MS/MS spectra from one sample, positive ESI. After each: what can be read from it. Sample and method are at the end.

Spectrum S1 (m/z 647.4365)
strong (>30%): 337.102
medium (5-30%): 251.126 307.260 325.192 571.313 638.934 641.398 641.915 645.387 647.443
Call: Formula candidates: C35H59N4O7+ (57% of fragment height). Elutes at 502 s.

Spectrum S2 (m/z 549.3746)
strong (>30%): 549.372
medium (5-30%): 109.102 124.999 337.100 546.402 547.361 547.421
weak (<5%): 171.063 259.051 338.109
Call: Tentative composition C30H54NaO7+. Another ion of the same compound would help confirm this. Elutes at 503 s.

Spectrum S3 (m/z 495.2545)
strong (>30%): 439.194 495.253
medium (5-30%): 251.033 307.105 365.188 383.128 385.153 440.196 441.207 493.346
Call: Tentative composition C24H40NaO9+. Another ion of the same compound would help confirm this. Confidence 0.75. Elutes at 504 s.
Assigned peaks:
383.128 = C16H24NaO9+
439.194 = C20H32NaO9+
441.207 = C20H34NaO9+
495.253 = precursor

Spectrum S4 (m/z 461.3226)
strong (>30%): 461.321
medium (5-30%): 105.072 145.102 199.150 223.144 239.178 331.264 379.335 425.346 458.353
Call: Neutral losses: HCl to 425.346. Elutes at 504 s.

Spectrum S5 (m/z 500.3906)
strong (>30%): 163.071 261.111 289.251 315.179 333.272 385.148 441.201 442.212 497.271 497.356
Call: Tentative composition C28H54NO6+. This scan alone may not settle the call. Some main peaks are unassigned, so the spectrum may be mixed. Elutes at 504 s.

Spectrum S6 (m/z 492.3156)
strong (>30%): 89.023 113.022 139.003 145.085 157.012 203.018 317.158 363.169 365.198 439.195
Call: Composition C24H46NO9+; not identified further. This scan alone may not settle the call. Confidence 0.91. Elutes at 505 s.
Assigned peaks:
89.023 = C3H5O3+
113.022 = C5H5O3+
145.085 = C7H13O3+
157.012 = C6H5O5+
203.018 = C7H7O7+
317.158 = C15H25O7+

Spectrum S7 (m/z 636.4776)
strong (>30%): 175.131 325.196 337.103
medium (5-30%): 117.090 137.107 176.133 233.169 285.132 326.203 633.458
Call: Small ions: 137.107 C8H13N2+. Elutes at 510 s.

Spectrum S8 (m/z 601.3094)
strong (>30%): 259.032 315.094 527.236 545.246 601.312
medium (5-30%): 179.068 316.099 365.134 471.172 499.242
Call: Ion C28H51NaO10P+, likely [M+Na]+ of C28H51O10P; structure open. Confidence 0.81. Elutes at 511 s.
Assigned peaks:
179.068 = C8H12NaO3+
471.172 = C20H33NaO9P+
527.236 = C24H41NaO9P+
545.246 = C24H43NaO10P+
601.312 = precursor

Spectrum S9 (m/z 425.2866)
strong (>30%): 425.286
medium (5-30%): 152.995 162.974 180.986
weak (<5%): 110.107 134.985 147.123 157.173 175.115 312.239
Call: Tentative composition C22H42NaO6+. This scan alone may not settle the call. Elutes at 511 s.

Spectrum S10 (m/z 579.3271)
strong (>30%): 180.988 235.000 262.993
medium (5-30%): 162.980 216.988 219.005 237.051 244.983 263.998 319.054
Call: Ion C28H52O10P+, likely [M+H]+ of C28H51O10P; structure open. Confidence 0.85. Elutes at 511 s.
Assigned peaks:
180.988 = C4H6O6P+
216.988 = C7H6O6P+
219.005 = C7H8O6P+
235.000 = C7H8O7P+
237.051 = C8H14O6P+
244.983 = C8H6O7P+
262.993 = C8H8O8P+
Chance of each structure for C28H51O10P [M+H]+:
CCCCOC(=O)CC(C(=O)OCCCC)P(=O)(OCCCC)C(CC(=O)OCCCC)C(=O)OCCCC (in silico) 0.18
not listed 0.82

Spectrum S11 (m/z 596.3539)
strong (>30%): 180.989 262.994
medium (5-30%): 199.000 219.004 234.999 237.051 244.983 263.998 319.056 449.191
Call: Tentative composition C28H55NO10P+. Confidence 0.64. Elutes at 514 s.
Assigned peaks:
180.989 = C4H6O6P+
199.000 = C4H8O7P+
219.004 = C7H8O6P+
234.999 = C7H8O7P+
237.051 = C8H14O6P+
244.983 = C8H6O7P+
262.994 = C8H8O8P+
319.056 = C12H16O8P+

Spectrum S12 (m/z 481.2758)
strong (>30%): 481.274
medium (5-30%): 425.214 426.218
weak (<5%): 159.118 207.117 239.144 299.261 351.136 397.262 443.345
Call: Composition C24H42NaO8+; not identified further. Another ion of the same compound would help confirm this. Elutes at 515 s.

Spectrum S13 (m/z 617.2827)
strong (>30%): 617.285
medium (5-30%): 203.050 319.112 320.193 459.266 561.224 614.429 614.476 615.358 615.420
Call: No confident match or formula. Elutes at 517 s.

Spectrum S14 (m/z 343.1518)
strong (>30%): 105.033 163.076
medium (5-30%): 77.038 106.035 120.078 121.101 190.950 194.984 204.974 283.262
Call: [M+H]+ of C20H22O5; probably Di(propylene glycol) dibenzoate, CC(COCC(C)OC(=O)c1ccccc1)OC(=O)c1ccccc1 or a near isomer. Class: Benzene and substituted derivatives. Confidence 0.85. Elutes at 517 s.
Assigned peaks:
77.038 = C6H5+
105.033 = C7H5O+
121.101 = C9H13+
Chance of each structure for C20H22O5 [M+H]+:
Di(propylene glycol) dibenzoate, CC(COCC(C)OC(=O)c1ccccc1)OC(=O)c1ccccc1 0.28
2-(2-benzoyloxypropoxy)propyl benzoate, CC(COC(=O)c1ccccc1)OCC(C)OC(=O)c1ccccc1 0.15
3-(3-benzoyloxypropoxy)propyl benzoate, O=C(OCCCOCCCOC(=O)c1ccccc1)c1ccccc1 0.11
2-(1-benzoyloxypropan-2-yloxy)propyl benzoate, CC(COC(=O)c1ccccc1)OC(C)COC(=O)c1ccccc1 0.06
not listed 0.40

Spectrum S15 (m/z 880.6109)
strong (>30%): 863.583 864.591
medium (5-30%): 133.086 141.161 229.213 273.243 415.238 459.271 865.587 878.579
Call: Neutral losses: NH3 to 863.583. Small ions: 133.086 C6H13O3+. Elutes at 518 s.

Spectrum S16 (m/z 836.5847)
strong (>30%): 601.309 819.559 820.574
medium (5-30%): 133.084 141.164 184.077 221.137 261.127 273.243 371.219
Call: Neutral losses: NH3 to 819.559. Small ions: 141.164 C10H21+. Elutes at 518 s.

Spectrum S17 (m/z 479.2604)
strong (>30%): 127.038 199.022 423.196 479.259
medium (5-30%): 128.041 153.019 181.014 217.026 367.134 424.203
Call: Tentative composition C24H40NaO8+. Confidence 0.81. Elutes at 519 s.
Assigned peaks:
127.038 = C6H7O3+
199.022 = C6H8NaO6+
367.134 = C16H24NaO8+
423.196 = C20H32NaO8+
479.259 = precursor

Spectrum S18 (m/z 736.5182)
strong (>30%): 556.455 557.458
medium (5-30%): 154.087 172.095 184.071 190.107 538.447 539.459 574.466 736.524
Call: Ion C38H74NO12+, likely [M+H]+ of C38H73NO12; structure open. Confidence 0.78. Elutes at 519 s.
Assigned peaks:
190.107 = C8H16NO4+
538.447 = C32H60NO5+
556.455 = C32H62NO6+
574.466 = C32H64NO7+
736.524 = precursor
Chance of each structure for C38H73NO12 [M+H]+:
CCCCCCCCCCCCCCCCCCCCCCC(O)C(=O)NC(COC1OC(CO)C(O)C(O)C1O)C(O)C(O)CCCC(=O)O (in silico) 0.13
not listed 0.87

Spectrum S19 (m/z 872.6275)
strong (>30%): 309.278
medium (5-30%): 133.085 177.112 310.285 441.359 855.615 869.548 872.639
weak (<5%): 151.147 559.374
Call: Ion C44H90NO15+, likely [M+NH4]+ of C44H86O15; structure open. This scan alone may not settle the call. Confidence 0.75. Elutes at 521 s.
Assigned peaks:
133.085 = C6H13O3+
151.147 = C11H19+
177.112 = C8H17O4+
309.278 = C20H37O2+
Chance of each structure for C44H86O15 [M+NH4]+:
CCCCCCCCC=CCCCCCCCC(=O)OCCOCCOCCOCCOCCOCCOCCOCCOCCOCCOCCOCCOCCO (in silico) 0.14
not listed 0.86

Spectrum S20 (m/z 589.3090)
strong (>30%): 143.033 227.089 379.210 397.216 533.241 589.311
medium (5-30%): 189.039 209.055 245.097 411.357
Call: Unknown. Elutes at 522 s.

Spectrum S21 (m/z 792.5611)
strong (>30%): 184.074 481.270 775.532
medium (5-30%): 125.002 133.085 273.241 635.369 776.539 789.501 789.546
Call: Unassigned. Elutes at 523 s.

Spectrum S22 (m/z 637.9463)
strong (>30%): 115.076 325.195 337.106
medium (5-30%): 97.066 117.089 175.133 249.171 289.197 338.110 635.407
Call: Small ions: 115.076 C6H11O2+. Elutes at 523 s.

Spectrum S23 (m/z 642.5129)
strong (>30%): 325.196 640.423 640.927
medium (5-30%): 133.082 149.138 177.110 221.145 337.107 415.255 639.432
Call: Composition C33H72NO10+; not identified further. This scan alone may not settle the call. Some main peaks are unassigned, so the spectrum may be mixed. Elutes at 525 s.

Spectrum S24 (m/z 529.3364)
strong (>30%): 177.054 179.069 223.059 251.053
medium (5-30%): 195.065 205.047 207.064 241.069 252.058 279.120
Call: Tentative composition C28H49O9+. Another ion of the same compound would help confirm this. Confidence 0.61. Elutes at 525 s.
Assigned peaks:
177.054 = C10H9O3+
195.065 = C10H11O4+
207.064 = C11H11O4+
223.059 = C11H11O5+
241.069 = C11H13O6+
251.053 = C12H11O6+
279.120 = C15H19O5+

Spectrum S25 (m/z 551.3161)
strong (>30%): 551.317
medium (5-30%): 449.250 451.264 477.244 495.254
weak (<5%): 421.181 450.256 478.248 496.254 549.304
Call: Ion C28H48NaO9+, likely [M+Na]+ of C28H48O9; structure open. Another ion of the same compound would help confirm this. Confidence 0.70. Elutes at 526 s.
Assigned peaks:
421.181 = C20H30NaO8+
449.250 = C23H38NaO7+
451.264 = C23H40NaO7+
477.244 = C24H38NaO8+
495.254 = C24H40NaO9+
551.317 = precursor

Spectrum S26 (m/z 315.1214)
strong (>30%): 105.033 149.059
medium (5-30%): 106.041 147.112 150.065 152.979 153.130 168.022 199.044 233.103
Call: Tentatively Diethylene glycol dibenzoate, O=C(OCCOCCOC(=O)c1ccccc1)c1ccccc1 (C18H18O5, [M+H]+). Class: Benzene and substituted derivatives. This scan alone may not settle the call. Confidence 0.68. Elutes at 527 s.
Assigned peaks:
105.033 = C7H5O+
149.059 = C9H9O2+
Chance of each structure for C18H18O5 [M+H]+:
Diethylene glycol dibenzoate, O=C(OCCOCCOC(=O)c1ccccc1)c1ccccc1 0.68
not listed 0.32

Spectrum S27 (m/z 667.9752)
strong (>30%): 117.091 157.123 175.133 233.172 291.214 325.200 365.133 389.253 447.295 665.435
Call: No annotation. Elutes at 528 s.

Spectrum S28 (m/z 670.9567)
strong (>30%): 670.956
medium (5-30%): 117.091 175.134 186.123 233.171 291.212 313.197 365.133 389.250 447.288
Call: Small ions: 117.091 C6H13O2+. Elutes at 529 s.

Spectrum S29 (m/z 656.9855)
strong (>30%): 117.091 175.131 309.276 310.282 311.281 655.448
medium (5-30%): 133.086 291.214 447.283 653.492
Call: Small ions: 133.086 C6H13O3+, 117.091 C6H13O2+. Elutes at 531 s.

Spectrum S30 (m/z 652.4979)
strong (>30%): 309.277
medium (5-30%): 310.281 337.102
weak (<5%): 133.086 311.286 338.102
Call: Tentatively CCCCCCCCC=CCCCCCCCC(=O)OCCOCCOCCOCCOCCOCCOCCOCCO or a related isomer (C34H66O10, [M+NH4]+). Class: Fatty Acyls. Confidence 0.59. Elutes at 532 s.
Assigned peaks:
309.277 = C20H37O2+
Chance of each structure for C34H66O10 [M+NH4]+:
CCCCCCCCC=CCCCCCCCC(=O)OCCOCCOCCOCCOCCOCCOCCOCCO 0.59
not listed 0.41

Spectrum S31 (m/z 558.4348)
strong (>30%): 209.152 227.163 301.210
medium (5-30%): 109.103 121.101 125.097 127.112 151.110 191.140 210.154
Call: Tentative composition C31H60NO7+. This scan alone may not settle the call. Confidence 0.72. Elutes at 535 s.
Assigned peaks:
121.101 = C9H13+
127.112 = C8H15O+
151.110 = C10H15O+
209.152 = C13H21O2+
227.163 = C13H23O3+

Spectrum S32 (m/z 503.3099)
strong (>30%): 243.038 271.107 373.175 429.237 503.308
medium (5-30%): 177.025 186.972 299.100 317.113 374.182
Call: Tentative composition C28H43N2O6+. Confidence 0.54. Elutes at 536 s.
Assigned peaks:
243.038 = C12H7N2O4+
271.107 = C15H15N2O3+
317.113 = C16H17N2O5+
373.175 = C20H25N2O5+
374.182 = C20H26N2O5+•
429.237 = C24H33N2O5+
503.308 = precursor

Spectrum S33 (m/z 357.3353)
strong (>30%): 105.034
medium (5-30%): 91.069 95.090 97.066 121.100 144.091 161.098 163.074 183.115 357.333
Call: Tentative composition C22H45O3+. This scan alone may not settle the call. Elutes at 537 s.

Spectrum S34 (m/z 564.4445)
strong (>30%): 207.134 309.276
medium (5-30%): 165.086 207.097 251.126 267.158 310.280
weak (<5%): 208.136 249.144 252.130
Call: Tentatively CCCCCCCCC=CCCCCCCCC(=O)OCCOCCOCCOCCOCCOCCO or a related isomer (C30H58O8, [M+NH4]+). Confidence 0.65. Elutes at 537 s.
Assigned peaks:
251.126 = C14H19O4+
267.158 = C15H23O4+
309.276 = C20H37O2+
Chance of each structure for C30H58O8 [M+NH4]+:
CCCCCCCCC=CCCCCCCCC(=O)OCCOCCOCCOCCOCCOCCO 0.65
not listed 0.35

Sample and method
Species: Homo sapiens
Instrument: maXis
Study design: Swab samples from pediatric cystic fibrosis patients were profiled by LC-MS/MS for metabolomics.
Clinical group: pediatric cystic fibrosis
Method: maXis LC-MS/MS
Data set: Pediatric CF samples
